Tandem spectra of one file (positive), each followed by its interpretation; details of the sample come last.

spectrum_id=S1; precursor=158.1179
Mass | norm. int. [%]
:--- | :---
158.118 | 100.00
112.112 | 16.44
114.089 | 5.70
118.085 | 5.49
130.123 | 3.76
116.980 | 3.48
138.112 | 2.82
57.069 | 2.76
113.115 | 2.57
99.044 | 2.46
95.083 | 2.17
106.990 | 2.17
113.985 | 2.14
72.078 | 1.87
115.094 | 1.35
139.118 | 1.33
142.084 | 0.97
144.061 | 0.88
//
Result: Composition C8H16NO2+; not identified further. It comes off at 451 s.

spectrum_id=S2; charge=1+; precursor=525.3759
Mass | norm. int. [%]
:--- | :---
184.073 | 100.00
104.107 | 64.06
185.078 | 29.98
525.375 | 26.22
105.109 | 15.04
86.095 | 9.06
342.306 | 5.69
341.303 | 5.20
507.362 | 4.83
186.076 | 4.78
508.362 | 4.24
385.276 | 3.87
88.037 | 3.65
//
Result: Composition C26H55NO7P+; not identified further. Class: Glycerophospholipids. The selected precursor is its M+1 isotope peak. Confidence 0.98. It comes off at 857 s.

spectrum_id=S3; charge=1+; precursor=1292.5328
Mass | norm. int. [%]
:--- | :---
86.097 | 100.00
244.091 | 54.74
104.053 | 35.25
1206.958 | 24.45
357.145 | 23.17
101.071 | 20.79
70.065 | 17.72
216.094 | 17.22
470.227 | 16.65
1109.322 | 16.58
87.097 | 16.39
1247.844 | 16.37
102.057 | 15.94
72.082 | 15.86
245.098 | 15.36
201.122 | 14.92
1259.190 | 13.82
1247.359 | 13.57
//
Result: Small ions: 101.071 C4H9N2O+, 86.097 C5H12N+, 70.065 C4H8N+. Possible markers: 86.097 (leucine or isoleucine immonium), 70.065 (proline immonium). No formula scored well. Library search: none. It comes off at 765 s.

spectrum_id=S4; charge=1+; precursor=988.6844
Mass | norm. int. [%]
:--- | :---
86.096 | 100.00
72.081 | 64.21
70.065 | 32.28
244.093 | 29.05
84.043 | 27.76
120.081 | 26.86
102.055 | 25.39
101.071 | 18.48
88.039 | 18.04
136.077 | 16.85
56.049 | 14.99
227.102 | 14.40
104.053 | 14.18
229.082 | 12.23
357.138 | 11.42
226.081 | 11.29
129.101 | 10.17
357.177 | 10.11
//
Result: Small ions: 120.081 C8H10N+, 102.055 C4H8NO2+, 101.071 C4H9N2O+, 88.039 C3H6NO2+, 86.096 C5H12N+, 72.081 C4H10N+, 70.065 C4H8N+, 56.049 C3H6N+. Possible markers: 120.081 (phenylalanine immonium), 86.096 (leucine or isoleucine immonium), 70.065 (proline immonium). No formula scored well. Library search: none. It comes off at 752 s.

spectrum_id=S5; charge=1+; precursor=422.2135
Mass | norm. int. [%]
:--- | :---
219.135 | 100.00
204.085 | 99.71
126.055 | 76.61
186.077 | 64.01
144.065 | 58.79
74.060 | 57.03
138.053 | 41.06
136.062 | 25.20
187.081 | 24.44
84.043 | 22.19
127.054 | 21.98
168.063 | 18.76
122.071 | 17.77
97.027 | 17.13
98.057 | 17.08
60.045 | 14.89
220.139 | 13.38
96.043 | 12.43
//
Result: Likely formula C17H31N3O9 ([M+H]+, ion C17H32N3O9+). Class: Organooxygen compounds. Confidence 0.91. It comes off at 227 s.
Peaks:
  60.045: C2H6NO+
  74.060: C3H8NO+
  96.043: C5H6NO+
  97.027: C3H3N3O+•
  122.071: C6H8N3+
  126.055: C6H8NO2+
  127.054: C10H7+
  136.062: C7H8N2O+•
  144.065: C6H10NO3+
  204.085: C8H14NO5+
Chance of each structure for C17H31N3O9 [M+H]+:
  0.17 CC(=O)NC1C(OC(C)C(N)C(=O)NC(C(=O)O)C(C)C)OC(CO)C(O)C1O (in silico)
  0.83 not listed

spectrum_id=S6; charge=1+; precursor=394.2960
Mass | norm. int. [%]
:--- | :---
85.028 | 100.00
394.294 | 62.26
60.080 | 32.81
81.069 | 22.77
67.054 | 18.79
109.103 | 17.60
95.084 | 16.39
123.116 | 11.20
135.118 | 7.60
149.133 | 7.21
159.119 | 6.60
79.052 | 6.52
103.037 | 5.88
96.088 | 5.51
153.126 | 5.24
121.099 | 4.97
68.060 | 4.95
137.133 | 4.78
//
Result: Composition C23H40NO4+; not identified further. Class: Fatty Acyls. This scan alone may not settle the call. Confidence 0.95. It comes off at 853 s.
Peaks:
  60.080: C3H10N+
  67.054: C5H7+
  81.069: C6H9+
  85.028: C4H5O2+
  137.133: C10H17+
  149.133: C11H17+
  394.294: C23H40NO4+ precursor

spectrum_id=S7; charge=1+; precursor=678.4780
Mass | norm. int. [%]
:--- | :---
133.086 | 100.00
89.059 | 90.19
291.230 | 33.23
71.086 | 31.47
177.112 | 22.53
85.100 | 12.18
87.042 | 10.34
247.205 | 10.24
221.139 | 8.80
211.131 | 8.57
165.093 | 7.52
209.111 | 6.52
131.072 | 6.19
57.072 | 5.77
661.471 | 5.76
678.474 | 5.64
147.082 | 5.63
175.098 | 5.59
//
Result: Tentatively CC(C)CCCCCCc1ccc(OCCOCCOCCOCCOCCOCCOCCOCCOCCOCCO)cc1 or a related isomer (C35H64O11, [M+NH4]+). Class: Phenol ethers. Confidence 0.52. It comes off at 932 s.
Peaks:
  71.086: C5H11+
  89.059: C4H9O2+
  133.086: C6H13O3+
  177.112: C8H17O4+
  247.205: C17H27O+
  291.230: C19H31O2+
  678.474: C35H68NO11+ precursor
Chance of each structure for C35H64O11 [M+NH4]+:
  0.29 CCCCCCCCCc1ccc(OCCOCCOCCOCCOCCOCCOCCOCCOCCOCCO)cc1
  0.14 CCCCCCC(C)(C)c1ccc(OCCOCCOCCOCCOCCOCCOCCOCCOCCOCCO)cc1
  0.06 CC(C)C(C)CC(C)(C)c1ccc(OCCOCCOCCOCCOCCOCCOCCOCCOCCOCCO)cc1
  0.03 CC(C)CCCCCCc1ccc(OCCOCCOCCOCCOCCOCCOCCOCCOCCOCCO)cc1
  0.48 not listed

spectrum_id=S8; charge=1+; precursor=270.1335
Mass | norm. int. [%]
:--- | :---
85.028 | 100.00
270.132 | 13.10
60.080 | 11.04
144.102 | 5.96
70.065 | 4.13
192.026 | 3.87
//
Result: Likely formula C13H19NO5 ([M+H]+, ion C13H20NO5+). Confidence 0.87. It comes off at 432 s.
Peaks:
  60.080: C3H10N+
  70.065: C4H8N+
  85.028: C4H5O2+
  144.102: C7H14NO2+
  270.132: C13H20NO5+ precursor
Chance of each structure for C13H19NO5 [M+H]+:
  0.18 Cc1occc1C(=O)OC(CC(=O)[O-])C[N+](C)(C)C (in silico)
  0.82 not listed

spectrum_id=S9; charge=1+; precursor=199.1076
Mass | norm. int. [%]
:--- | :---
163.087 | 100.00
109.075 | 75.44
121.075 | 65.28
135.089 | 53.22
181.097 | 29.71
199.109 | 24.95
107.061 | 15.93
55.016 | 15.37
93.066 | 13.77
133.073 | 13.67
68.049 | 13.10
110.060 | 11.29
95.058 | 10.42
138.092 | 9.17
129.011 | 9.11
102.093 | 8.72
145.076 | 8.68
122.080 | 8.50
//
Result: Likely formula C9H14N2O3 ([M+H]+, ion C9H15N2O3+). Class: Diazines. Confidence 0.85. It comes off at 369 s.
Peaks:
  68.049: C4H6N+
  93.066: C2H9N2O2+
  107.061: C6H7N2+
  109.075: C6H9N2+
  110.060: C6H8NO+
  121.075: C7H9N2+
  138.092: C8H12NO+
  145.076: C9H9N2+
  163.087: C9H11N2O+
  181.097: C9H13N2O2+
  199.109: C9H15N2O3+ precursor
Chance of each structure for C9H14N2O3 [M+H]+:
  0.39 2-Methyl-3-(2',3',4'-trihydroxybutyl)pyrazine, Cc1nccnc1CC(O)C(O)CO
  0.14 4-(6-methylpyrazin-2-yl)butane-1,2,3-triol, Cc1cncc(CC(O)C(O)CO)n1
  0.47 not listed

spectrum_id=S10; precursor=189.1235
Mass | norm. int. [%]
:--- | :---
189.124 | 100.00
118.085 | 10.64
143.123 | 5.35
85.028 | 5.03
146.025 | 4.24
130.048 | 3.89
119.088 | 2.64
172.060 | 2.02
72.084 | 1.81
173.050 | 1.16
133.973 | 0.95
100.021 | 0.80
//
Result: Likely formula C8H16N2O3 ([M+H]+, ion C8H17N2O3+). It comes off at 149 s.

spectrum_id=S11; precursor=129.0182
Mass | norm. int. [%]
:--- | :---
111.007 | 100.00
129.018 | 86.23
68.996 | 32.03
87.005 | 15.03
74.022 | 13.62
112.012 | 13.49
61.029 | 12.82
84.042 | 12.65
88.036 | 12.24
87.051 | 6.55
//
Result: Tentative composition C5H5O4+. This spectrum alone may not be enough to confirm it. Confidence 0.57. It comes off at 129 s.
Peaks:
  68.996: C3HO2+
  111.007: C5H3O3+
  129.018: C5H5O4+ precursor

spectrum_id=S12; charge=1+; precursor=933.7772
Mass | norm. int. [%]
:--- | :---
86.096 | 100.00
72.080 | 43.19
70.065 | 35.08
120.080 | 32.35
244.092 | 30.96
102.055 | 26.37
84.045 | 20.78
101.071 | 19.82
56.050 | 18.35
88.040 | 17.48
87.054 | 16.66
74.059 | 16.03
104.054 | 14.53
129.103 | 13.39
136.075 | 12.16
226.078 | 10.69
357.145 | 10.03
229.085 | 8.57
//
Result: Small ions: 136.075 C8H10NO+, 120.080 C8H10N+, 102.055 C4H8NO2+, 101.071 C4H9N2O+, 88.040 C3H6NO2+, 86.096 C5H12N+, 74.059 C3H8NO+, 72.080 C4H10N+, 70.065 C4H8N+, 56.050 C3H6N+. Possible markers: 120.080 (phenylalanine immonium), 86.096 (leucine or isoleucine immonium), 70.065 (proline immonium). No formula scored well. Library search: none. It comes off at 761 s.

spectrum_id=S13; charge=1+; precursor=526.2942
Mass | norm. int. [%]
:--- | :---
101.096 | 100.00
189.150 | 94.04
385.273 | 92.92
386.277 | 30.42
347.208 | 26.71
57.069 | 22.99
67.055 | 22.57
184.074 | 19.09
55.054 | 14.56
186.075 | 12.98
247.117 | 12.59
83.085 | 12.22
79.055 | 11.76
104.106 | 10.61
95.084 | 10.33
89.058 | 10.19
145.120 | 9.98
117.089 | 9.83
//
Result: Tentative composition C27H45NO7P+. Class: Glycerophospholipids. Confidence 0.80. It comes off at 890 s.
Peaks:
  55.054: C4H7+
  57.069: C4H9+
  67.055: C5H7+
  79.055: C6H7+
  83.085: C6H11+
  101.096: C6H13O+
  104.106: C5H14NO+
  184.074: C5H15NO4P+
  186.075: C8H12NO4+
  347.208: C20H29NO4+•
  385.273: C25H37O3+

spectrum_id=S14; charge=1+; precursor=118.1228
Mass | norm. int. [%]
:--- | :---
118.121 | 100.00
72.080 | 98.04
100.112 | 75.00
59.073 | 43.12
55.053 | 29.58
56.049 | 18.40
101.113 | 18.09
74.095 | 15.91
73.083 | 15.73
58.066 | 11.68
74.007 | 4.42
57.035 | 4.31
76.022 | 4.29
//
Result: Likely formula C6H15NO ([M+H]+, ion C6H16NO+). This scan alone may not settle the call. Confidence 0.92. It comes off at 90 s.
Peaks:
  56.049: C3H6N+
  58.066: C3H8N+
  72.080: C4H10N+
  100.112: C6H14N+
Chance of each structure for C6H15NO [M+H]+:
  0.27 N,N-Diethylethanolamine, CCN(CC)CCO
  0.73 not listed

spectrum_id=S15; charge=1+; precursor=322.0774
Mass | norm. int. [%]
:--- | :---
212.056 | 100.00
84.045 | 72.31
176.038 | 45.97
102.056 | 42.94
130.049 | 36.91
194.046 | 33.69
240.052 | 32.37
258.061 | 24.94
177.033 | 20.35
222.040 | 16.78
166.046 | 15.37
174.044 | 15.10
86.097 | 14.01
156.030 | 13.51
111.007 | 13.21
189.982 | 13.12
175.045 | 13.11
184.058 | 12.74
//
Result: Small ions: 86.097 C5H12N+, 84.045 C4H6NO+. Possible markers: 84.045 (glutamate or glutamine fragment). No formula scored well. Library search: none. It comes off at 183 s.

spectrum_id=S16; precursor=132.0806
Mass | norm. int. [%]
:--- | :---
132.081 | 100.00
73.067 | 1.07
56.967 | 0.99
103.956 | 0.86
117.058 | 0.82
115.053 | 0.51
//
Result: Tentative composition C9H10N+. This scan alone may not settle the call. It comes off at 436 s.

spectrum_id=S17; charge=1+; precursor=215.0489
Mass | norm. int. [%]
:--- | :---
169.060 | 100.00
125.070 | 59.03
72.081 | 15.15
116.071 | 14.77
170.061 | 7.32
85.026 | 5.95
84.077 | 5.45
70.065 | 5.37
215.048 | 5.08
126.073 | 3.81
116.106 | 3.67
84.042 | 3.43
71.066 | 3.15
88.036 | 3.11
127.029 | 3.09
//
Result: Tentative composition C8H11N2O3S+. Confidence 0.80. It comes off at 374 s.
Peaks:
  70.065: C4H8N+
  116.071: C5H10NO2+
  125.070: C6H9N2O+
  169.060: C7H9N2O3+
  215.048: C8H11N2O3S+ precursor

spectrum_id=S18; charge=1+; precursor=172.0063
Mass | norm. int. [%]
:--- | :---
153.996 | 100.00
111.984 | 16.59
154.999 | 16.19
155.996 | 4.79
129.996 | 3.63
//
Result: Tentative composition C6H6NO3S+. This ion alone may not settle the call. Confidence 0.57. It comes off at 493 s.
Peaks:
  111.984: C4H2NOS+
  153.996: C6H4NO2S+

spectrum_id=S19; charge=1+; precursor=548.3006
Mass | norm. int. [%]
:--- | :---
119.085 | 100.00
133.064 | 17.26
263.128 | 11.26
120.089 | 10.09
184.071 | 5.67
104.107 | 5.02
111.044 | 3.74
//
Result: Small ions: 119.085 C9H11+, 104.107 C5H14NO+. No formula scored well. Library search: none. It comes off at 970 s.

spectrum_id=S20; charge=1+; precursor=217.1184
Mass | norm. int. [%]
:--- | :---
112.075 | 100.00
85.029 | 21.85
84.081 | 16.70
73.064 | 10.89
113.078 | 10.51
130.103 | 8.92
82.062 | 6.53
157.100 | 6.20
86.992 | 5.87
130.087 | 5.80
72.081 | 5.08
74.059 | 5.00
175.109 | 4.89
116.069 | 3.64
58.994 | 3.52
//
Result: Likely formula C9H16N2O4 ([M+H]+, ion C9H17N2O4+). Class: Carboxylic acids and derivatives. This scan alone may not settle the call. Confidence 0.81. It comes off at 355 s.
Peaks:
  72.081: C4H10N+
  73.064: C4H9O+
  74.059: C3H8NO+
  84.081: C5H10N+
  85.029: C4H5O2+
  112.075: C6H10NO+
  130.087: C6H12NO2+
Chance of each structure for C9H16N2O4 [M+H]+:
  0.15 2,5-Bis(acetylamino)pentanoic acid, CC(=O)NCCCC(NC(C)=O)C(=O)O
  0.85 not listed

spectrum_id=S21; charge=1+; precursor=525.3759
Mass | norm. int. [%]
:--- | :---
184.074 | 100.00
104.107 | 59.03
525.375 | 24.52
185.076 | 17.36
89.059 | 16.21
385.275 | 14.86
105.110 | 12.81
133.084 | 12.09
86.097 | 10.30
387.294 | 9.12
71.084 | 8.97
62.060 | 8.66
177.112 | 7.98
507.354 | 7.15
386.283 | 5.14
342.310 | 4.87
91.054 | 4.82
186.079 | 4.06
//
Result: Composition C26H55NO7P+; not identified further. Class: Glycerophospholipids. The selected precursor is its M+1 isotope peak. Confidence 0.96. It comes off at 911 s.

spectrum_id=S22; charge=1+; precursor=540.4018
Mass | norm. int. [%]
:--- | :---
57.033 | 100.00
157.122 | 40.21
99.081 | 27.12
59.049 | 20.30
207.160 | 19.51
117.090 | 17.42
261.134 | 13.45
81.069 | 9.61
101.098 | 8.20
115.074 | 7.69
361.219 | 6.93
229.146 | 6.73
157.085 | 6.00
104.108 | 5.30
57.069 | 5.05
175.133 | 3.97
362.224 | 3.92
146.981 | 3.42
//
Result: Small ions: 157.122 C9H17O2+, 59.049 C3H7O+, 57.033 C3H5O+. Ranked ion formulas (unconfirmed): C29H54N3O6+, score 0.11. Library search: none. It comes off at 896 s.

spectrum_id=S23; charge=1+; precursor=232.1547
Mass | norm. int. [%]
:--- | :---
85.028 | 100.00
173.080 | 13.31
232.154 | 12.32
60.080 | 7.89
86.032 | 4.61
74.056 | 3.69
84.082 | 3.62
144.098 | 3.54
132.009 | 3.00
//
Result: Tentative composition C11H22NO4+. This spectrum alone may not be enough to confirm it. Confidence 0.64. It comes off at 396 s.
Peaks:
  60.080: C3H10N+
  85.028: C4H5O2+
  173.080: C8H13O4+
  232.154: C11H22NO4+ precursor

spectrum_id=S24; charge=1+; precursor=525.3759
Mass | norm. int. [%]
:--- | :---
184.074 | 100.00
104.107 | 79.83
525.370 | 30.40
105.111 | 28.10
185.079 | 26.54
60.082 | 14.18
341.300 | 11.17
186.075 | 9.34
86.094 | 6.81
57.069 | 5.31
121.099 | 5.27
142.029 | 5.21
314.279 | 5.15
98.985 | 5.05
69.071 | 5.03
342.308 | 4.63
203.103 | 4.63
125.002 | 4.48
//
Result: Composition C26H55NO7P+; not identified further. Class: Glycerophospholipids. The selected precursor is its M+1 isotope peak. Confidence 0.98. It comes off at 821 s.

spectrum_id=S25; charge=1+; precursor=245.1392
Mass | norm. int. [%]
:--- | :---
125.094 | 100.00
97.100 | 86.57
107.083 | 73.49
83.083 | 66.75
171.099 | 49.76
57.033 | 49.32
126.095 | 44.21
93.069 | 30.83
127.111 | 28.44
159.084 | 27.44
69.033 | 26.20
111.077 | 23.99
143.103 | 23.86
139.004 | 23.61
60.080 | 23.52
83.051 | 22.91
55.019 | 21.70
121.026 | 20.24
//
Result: Likely formula C12H20O5 ([M+H]+, ion C12H21O5+). Some main peaks are unassigned, so the spectrum may be mixed. It comes off at 609 s.

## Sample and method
Organism or sample type: Homo sapiens
MS platform: 6545 Q-TOF LC/MS
Preparation in this study: 5 million A549 cells extracted with cold methanol/water, lyophilized, redissolved in acetonitrile/water; Agilent 1290 UHPLC with Poroshell 120 SB-C18 column, Agilent 6545 Q-TOF.
Sample: strain: A549; material: lung cancer cell lysate
Data set: Metabolomics Workbench ST001610 - GNPS Control (DMSO 0.1%; v/v) and 10 uM DRB18 treated A549 lung cancer cells in vitro for 48 hours
